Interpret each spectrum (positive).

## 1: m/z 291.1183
strong (>30%): 84.0444 [C4H6NO+] 102.0548 [C4H8NO2+ loss of C7H11NO5] 116.0705 [C5H10NO2+ loss of C6H9NO5] 130.0499 [C5H8NO3+ loss of C6H11NO4] 148.0604 [C5H10NO4+ loss of C6H9NO3]
medium (5-30%): 136.0617 144.0656 [C6H10NO3+ loss of C5H9NO4] 152.0572 170.0812 [C8H12NO3+ loss of C3H7NO4]
weak (<5%): 56.0495 68.8846 75.9178 102.0920 251.3009
[M+H]+ of C11H18N2O7; a weak lead is CC(O)C(=O)NC(C)C(=O)NC(CCC(=O)O)C(=O)O or something close to it. Likely class: Carboxylic acids and derivatives. Elutes at 1.1 min.
Chance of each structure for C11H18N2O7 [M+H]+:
  CC(O)C(=O)NC(C)C(=O)NC(CCC(=O)O)C(=O)O: 0.68
  something else: 0.32

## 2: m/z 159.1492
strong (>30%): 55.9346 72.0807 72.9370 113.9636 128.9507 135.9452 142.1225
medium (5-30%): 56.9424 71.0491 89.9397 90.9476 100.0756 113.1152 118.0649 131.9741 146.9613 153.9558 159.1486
Likely formula C8H18N2O ([M+H]+, ion C8H19N2O+). Some main peaks are unassigned, so the spectrum may be mixed. Elutes at 1.2 min.

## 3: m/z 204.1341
strong (>30%): 158.1286 [C7H16N3O+ loss of CH2O2] 204.1340 [C8H18N3O3+ (precursor)]
medium (5-30%): 57.0449 [C2H5N2+ loss of C6H13NO3] 71.0491 [C4H7O+ loss of C4H11N3O2] 71.0602 [C3H7N2+ loss of C5H11NO3] 84.0443 [C4H6NO+ loss of C4H12N2O2] 96.0444 [C5H6NO+ loss of C3H12N2O2] 98.0599 [C5H8NO+ loss of C3H10N2O2] 102.0547 [C4H8NO2+ loss of C4H10N2O] 126.0549 [C6H8NO2+ loss of C2H10N2O] 130.0499 [C5H8NO3+ loss of C3H10N2] 134.0808 [C5H12NO3+ loss of C3H6N2] 138.0548 144.0654 [C6H10NO3+ loss of C2H8N2] 148.0603
weak (<5%): 88.0869 [C3H10N3+ loss of C5H8O3] 99.0440 [C5H7O2+ loss of C3H11N3O] 123.0801
Ion formula probably C8H18N3O3+. Elutes at 1.2 min.

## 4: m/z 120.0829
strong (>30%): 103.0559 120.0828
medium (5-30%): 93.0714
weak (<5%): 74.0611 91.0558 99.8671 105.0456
Neutral losses: NH3 to 103.0559, HCN to 93.0714. Elutes at 3.0 min.

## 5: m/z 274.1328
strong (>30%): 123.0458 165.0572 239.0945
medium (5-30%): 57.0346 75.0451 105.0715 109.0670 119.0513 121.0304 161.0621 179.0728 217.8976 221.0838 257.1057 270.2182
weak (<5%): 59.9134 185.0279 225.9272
Neutral losses: NH3 to 257.1057, H2O + NH3 to 239.0945. Elutes at 3.5 min.

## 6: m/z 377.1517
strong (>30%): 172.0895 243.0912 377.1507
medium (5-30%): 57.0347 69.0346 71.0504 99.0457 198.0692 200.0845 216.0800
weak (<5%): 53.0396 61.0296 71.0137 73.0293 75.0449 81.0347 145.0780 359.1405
Formula candidates: C19H22FN2O5+ (score 0.43, explains 58%). Elutes at 3.7 min.

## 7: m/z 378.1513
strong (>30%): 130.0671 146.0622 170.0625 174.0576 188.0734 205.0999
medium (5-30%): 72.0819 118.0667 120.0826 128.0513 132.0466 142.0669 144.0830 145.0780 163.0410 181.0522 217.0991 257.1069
Ion formula probably C17H25NNaO7+. Another ion of the same compound would help confirm this. Elutes at 4.3 min.

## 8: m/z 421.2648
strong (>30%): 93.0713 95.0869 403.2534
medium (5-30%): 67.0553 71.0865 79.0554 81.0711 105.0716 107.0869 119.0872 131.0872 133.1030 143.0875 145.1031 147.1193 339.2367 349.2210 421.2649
Neutral losses: H2O to 403.2534. Elutes at 5.6 min.

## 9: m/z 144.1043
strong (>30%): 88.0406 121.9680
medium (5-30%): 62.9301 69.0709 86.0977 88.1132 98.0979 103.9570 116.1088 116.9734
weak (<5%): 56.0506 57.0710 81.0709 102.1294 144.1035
Neutral losses: CH2O2 to 98.0979, C4H8 to 88.0406. Elutes at 7.0 min.

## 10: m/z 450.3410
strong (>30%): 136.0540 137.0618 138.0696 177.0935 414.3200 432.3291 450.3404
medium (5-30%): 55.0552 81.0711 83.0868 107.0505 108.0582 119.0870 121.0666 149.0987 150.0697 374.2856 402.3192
Neutral losses: H2O to 432.3291, 2 H2O to 414.3200. Elutes at 7.5 min.

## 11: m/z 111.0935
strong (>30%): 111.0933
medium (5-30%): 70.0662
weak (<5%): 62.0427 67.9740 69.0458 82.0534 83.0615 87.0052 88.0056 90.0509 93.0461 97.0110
Neutral losses: C2H4 to 83.0615, C3H6 to 69.0458. Elutes at 8.7 min.

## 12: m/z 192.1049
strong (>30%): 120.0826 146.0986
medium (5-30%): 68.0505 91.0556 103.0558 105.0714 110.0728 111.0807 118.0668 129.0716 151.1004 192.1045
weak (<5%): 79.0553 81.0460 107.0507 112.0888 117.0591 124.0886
Neutral losses: CH2O2 to 146.0986. Elutes at 8.9 min.

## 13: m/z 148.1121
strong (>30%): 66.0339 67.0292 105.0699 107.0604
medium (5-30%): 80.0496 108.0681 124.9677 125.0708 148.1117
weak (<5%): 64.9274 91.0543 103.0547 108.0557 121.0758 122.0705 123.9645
The ion is C10H14N+. Elutes at 9.7 min.

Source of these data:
Organism or sample type: Mus musculus
Acquired on: Q Exactive
Dataset: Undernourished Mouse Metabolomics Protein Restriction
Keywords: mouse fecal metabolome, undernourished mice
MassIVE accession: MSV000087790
